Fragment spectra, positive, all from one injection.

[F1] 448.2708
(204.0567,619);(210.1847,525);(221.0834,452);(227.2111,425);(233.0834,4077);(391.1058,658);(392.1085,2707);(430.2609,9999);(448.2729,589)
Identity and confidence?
Ion formula probably C25H39ClN3O2+. (p = 0.59). RT = 8.6 min.
Fragment ions: 204.0567: C12H11ClN+; 210.1847: C13H24NO+; 221.0834: C12H14ClN2+; 227.2111: C13H27N2O+; 233.0834: C13H14ClN2+; 430.2609: C25H37ClN3O+ (loss of H2O); 448.2729: C25H39ClN3O2+ (precursor)

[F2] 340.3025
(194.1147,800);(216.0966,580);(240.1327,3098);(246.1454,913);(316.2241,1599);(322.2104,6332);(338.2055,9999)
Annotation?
Ion formula probably C20H39N2O2+. The selected precursor is its M+1 isotope peak. RT = 10.8 min

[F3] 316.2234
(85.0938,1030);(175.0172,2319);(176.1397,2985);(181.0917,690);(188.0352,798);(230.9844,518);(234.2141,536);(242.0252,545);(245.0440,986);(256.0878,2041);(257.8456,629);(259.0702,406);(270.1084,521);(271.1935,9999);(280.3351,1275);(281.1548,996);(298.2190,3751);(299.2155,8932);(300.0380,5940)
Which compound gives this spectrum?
Ion formula probably C18H31NNaO2+. This ion alone may not settle the call. RT = 12.1 min

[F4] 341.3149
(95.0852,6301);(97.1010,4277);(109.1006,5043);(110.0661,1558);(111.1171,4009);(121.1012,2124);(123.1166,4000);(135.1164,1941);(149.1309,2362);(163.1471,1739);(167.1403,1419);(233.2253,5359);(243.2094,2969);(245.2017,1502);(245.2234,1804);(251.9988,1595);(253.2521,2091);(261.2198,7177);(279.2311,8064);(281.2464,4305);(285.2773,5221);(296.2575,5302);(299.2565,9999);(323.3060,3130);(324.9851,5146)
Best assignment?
Ion formula probably C20H41N2O2+. This scan alone may not settle the call. (p = 0.90). RT = 15.1 min.
Fragment ions: 95.0852: C7H11+; 97.1010: C7H13+; 109.1006: C8H13+; 111.1171: C8H15+; 121.1012: C9H13+; 123.1166: C9H15+; 135.1164: C10H15+; 163.1471: C12H19+ (loss of C8H22N2O2); 233.2253: C17H29+ (loss of C3H12N2O2); 253.2521: C17H33O+ (loss of C3H8N2O); 281.2464: C18H33O2+ (loss of C2H8N2); 285.2773: C18H37O2+ (loss of C2H4N2); 296.2575: C18H34NO2+ (loss of C2H7N); 323.3060: C20H39N2O+ (loss of H2O)

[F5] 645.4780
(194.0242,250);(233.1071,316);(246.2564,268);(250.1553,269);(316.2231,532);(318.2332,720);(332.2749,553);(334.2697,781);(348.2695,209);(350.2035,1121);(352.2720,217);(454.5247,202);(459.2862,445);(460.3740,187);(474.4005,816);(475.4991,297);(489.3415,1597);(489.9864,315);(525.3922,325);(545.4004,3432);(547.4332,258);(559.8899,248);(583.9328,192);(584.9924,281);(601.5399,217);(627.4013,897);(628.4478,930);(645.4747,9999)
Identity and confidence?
Formula candidates: C33H65N4O8+ (score 0.09, explains 65%). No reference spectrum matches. RT = 16.2 min

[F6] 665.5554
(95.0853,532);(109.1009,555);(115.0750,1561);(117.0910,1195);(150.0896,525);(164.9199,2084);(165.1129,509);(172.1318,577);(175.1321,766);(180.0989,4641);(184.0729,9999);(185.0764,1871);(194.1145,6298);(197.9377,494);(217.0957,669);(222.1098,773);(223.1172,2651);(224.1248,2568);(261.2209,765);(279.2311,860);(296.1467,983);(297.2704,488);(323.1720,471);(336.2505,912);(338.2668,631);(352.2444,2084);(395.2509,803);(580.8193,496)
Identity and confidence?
Fragments with one fitting formula: 165.1129 C8H13N4+, 117.0910 C6H13O2+, 115.0750 C6H11O2+, 109.1009 C8H13+, 95.0853 C7H11+. No formula scored well. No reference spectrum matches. RT = 20.3 min

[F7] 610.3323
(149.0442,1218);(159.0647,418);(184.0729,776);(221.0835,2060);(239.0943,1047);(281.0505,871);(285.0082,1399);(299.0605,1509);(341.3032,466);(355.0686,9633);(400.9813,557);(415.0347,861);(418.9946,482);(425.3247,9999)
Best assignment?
Reads as siloxane background ion. (p = 0.95). RT = 20.9 min

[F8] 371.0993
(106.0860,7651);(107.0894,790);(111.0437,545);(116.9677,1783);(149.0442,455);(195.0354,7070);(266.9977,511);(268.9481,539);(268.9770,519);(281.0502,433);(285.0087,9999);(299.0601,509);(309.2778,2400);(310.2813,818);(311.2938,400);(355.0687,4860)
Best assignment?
Reads as siloxane background ion. This scan alone may not settle the call. (p = 0.93). RT = 21.5 min

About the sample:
Species: Mus musculus
Acquired on: LTQ Orbitrap Velos
Sample metadata: method: LC-MS/MS lipidomics, positive mode, C18 150 mm; material: brain cortex; strain: C57BL/6J; treatment: mock (PBS); time: 6 days; extract: MPLEx chloroform/methanol, lipid phase
Title: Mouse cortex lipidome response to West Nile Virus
